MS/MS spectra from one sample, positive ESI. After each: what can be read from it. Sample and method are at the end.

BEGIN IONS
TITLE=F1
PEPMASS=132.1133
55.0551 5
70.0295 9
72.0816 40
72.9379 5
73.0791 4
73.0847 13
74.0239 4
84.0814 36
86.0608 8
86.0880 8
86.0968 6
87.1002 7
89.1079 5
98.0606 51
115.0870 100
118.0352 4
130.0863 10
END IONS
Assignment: [M+H]+ of C5H13N3O; best candidate, uncertain: N-carbamoylputrescine, NCCCCNC(N)=O. Likely class: Carboximidic acids and derivatives. Observed at 1.9 min.
Candidates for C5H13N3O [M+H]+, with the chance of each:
N-carbamoylputrescine, NCCCCNC(N)=O: 0.65
none of these: 0.35
Assigned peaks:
115.0870 C5H11N2O+ (NH3 lost)
89.1079 C4H13N2+ (HNCO lost)
86.0608 C4H8NO+ (CH6N2 lost)
72.0816 C4H10N+ (CH4N2O lost)
70.0295 C3H4NO+ (C2H10N2 lost)
55.0551 C4H7+ (CH7N3O lost)

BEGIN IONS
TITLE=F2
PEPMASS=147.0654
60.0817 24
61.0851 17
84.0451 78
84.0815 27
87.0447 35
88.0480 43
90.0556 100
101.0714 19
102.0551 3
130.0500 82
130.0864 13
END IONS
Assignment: Mass differences fit C2H4O2 to 87.0447. By mass alone: 101.0714 C4H9N2O+, 90.0556 C3H8NO2+, 87.0447 C4H7O2+, 84.0815 C5H10N+, 84.0451 C4H6NO+. Observed at 2.0 min.

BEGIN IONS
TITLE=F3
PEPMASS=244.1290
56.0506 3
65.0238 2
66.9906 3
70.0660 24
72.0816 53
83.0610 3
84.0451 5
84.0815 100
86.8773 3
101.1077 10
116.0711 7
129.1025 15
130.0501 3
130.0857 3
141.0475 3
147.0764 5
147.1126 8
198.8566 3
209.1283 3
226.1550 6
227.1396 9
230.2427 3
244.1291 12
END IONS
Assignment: Tentative composition C10H18N3O4+. Likely class: Carboxylic acids and derivatives. Observed at 2.0 min.
Assigned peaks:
244.1291 precursor
147.1126 C6H15N2O2+ (C4H3NO2 lost)
147.0764 C5H11N2O3+ (C5H7NO lost)
129.1025 C6H13N2O+
116.0711 C5H10NO2+
101.1077 C5H13N2+
84.0815 C5H10N+
84.0451 C4H6NO+
72.0816 C4H10N+
70.0660 C4H8N+

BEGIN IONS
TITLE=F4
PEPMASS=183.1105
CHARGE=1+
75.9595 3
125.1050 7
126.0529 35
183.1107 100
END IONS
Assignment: C7H16N2NaO2+; most likely C7H16N2O2 as [M+Na]+. No structure assigned. Observed at 1.9 min.
Candidates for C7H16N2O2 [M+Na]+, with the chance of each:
3-(ethylamino)-N-(2-hydroxyethyl)propanamide, CCNCCC(=O)NCCO: 0.22
none of these: 0.78
Assigned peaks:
183.1107 precursor
126.0529 C4H9NNaO2+ (C3H7N lost)
125.1050 C5H14N2Na+ (C2H2O2 lost)

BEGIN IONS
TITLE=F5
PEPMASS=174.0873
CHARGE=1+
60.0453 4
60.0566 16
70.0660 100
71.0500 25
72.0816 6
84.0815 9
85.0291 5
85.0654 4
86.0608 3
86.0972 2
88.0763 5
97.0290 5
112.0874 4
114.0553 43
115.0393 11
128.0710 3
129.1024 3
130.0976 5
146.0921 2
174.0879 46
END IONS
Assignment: [M+H]+ of C6H11N3O3; best candidate, uncertain: 2-oxoarginine, N=C(N)NCCCC(=O)C(=O)O. Likely class: Carboxylic acids and derivatives. Observed at 2.1 min.
Candidates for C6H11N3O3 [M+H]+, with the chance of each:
2-oxoarginine, N=C(N)NCCCC(=O)C(=O)O: 0.67
none of these: 0.33
Assigned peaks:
174.0879 precursor
130.0976 C5H12N3O+ (CO2 lost)
115.0393 C5H7O3+ (CH5N3 lost)
114.0553 C5H8NO2+ (CH4N2O lost)
97.0290 C5H5O2+ (CH7N3O lost)
88.0763 C4H10NO+ (C2H2N2O2 lost)
85.0291 C4H5O2+ (C2H7N3O lost)
84.0815 C5H10N+ (CH2N2O3 lost)
72.0816 C4H10N+
71.0500 C4H7O+
70.0660 C4H8N+

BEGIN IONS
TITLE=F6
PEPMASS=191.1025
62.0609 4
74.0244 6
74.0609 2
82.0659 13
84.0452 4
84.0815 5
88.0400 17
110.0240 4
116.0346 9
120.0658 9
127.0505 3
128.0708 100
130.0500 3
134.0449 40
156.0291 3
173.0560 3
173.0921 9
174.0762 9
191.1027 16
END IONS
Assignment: C7H15N2O4+; most likely C7H14N2O4 as [M+H]+. No structure assigned. Observed at 1.9 min.
Assigned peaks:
191.1027 precursor
174.0762 C7H12NO4+ (NH3 lost)
173.0921 C7H13N2O3+ (H2O lost)
134.0449 C4H8NO4+ (C3H7N lost)
128.0708 C6H10NO2+ (CH5NO2 lost)
120.0658 C4H10NO3+ (C3H5NO lost)
116.0346 C4H6NO3+ (C3H9NO lost)
110.0240 C5H4NO2+ (C2H11NO2 lost)
88.0400 C3H6NO2+
84.0815 C5H10N+
82.0659 C5H8N+
74.0244 C2H4NO2+
62.0609 C2H8NO+

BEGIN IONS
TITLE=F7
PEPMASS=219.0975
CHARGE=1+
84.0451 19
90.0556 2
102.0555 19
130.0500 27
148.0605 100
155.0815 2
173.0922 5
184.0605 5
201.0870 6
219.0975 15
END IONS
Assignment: [M+H]+ of C8H14N2O5; probably Alanine glutamate, CC(N)C(=O)NC(CCC(=O)O)C(=O)O or a near isomer. Likely class: Carboxylic acids and derivatives. Observed at 2.1 min.
Candidates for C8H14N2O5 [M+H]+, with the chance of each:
Alanine glutamate, CC(N)C(=O)NC(CCC(=O)O)C(=O)O: 0.82
none of these: 0.18
Assigned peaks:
219.0975 precursor
201.0870 C8H13N2O4+ (H2O lost)
184.0605 C8H10NO4+ (H2O + NH3 lost)
173.0922 C7H13N2O3+ (CH2O2 lost)
148.0605 C5H10NO4+ (C3H5NO lost)
130.0500 C5H8NO3+ (C3H7NO2 lost)
102.0555 C4H8NO2+
84.0451 C4H6NO+

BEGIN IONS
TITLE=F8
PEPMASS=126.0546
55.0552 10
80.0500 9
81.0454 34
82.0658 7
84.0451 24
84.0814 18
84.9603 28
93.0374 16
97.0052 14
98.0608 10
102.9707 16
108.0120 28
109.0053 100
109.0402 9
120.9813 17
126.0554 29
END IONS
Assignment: Tentative composition C6H8NO2+. Observed at 2.0 min.

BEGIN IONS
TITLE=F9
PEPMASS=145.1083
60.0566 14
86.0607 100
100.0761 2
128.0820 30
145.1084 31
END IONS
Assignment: [M+H]+ of C5H12N4O, probably 4-guanidinobutanamide, NC(=O)CCCN=C(N)N. Observed at 2.0 min.
Candidates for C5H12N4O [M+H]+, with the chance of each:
4-guanidinobutanamide, NC(=O)CCCN=C(N)N: 0.82
none of these: 0.18
Assigned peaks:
145.1084 precursor
128.0820 C5H10N3O+ (NH3 lost)
86.0607 C4H8NO+ from *CCCC(N)=O

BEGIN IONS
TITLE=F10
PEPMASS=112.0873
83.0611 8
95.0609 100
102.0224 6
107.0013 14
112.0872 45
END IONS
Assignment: [M+H]+ of C5H9N3; best candidate, uncertain: Histamine, NCCc1c[nH]cn1. Likely class: Organonitrogen compounds. Observed at 1.8 min.
Candidates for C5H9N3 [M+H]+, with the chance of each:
Histamine, NCCc1c[nH]cn1: 0.65
none of these: 0.35
Assigned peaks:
112.0872 precursor
95.0609 C5H7N2+ (NH3 lost)
83.0611 C4H7N2+ (CH3N lost)

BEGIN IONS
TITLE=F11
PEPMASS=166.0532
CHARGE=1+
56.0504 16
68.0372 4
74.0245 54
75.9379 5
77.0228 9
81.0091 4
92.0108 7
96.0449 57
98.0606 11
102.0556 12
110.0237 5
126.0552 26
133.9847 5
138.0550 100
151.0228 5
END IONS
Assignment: Composition C5H12NO3S+; not identified further. Observed at 2.0 min.
Assigned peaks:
102.0556 C4H8NO2+ (CH4OS lost)
98.0606 C5H8NO+ (H4O2S lost)
96.0449 C5H6NO+ (H6O2S lost)
77.0228 C2H5O3+ (C3H7NS lost)
74.0245 C2H4NO2+ (C3H8OS lost)
56.0504 C3H6N+

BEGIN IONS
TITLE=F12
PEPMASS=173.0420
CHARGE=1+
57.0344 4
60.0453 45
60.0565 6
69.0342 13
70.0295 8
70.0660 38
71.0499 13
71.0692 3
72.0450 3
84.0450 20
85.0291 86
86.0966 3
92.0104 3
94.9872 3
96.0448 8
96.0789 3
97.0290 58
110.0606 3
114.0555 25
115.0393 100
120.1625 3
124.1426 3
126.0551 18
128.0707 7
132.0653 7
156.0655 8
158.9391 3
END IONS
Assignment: By mass alone: 96.0448 C5H6NO+, 71.0499 C4H7O+. Observed at 2.0 min.

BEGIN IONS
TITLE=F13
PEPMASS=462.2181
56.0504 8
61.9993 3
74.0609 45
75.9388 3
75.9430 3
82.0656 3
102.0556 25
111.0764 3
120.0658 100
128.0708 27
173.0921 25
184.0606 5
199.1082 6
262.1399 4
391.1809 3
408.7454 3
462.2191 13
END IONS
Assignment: By mass alone: 128.0708 C6H10NO2+, 120.0658 C4H10NO3+, 102.0556 C4H8NO2+. Observed at 2.0 min.

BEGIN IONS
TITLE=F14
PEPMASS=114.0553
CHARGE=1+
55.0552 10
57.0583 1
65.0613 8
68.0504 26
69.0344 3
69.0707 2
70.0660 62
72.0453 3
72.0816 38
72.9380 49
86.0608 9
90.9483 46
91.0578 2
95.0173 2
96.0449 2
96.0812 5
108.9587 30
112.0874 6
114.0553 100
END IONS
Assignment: Composition C5H8NO2+; not identified further. Possibly formed in the source. Observed at 2.1 min.

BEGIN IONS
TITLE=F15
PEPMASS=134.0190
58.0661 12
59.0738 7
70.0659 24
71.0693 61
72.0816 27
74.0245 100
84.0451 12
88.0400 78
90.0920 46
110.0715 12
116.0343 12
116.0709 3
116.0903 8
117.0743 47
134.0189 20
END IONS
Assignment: Unassigned. Observed at 1.8 min.

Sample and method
MS platform: Q Exactive
Material: sewage sludge
Method: iterative inclusion list acquisition
Data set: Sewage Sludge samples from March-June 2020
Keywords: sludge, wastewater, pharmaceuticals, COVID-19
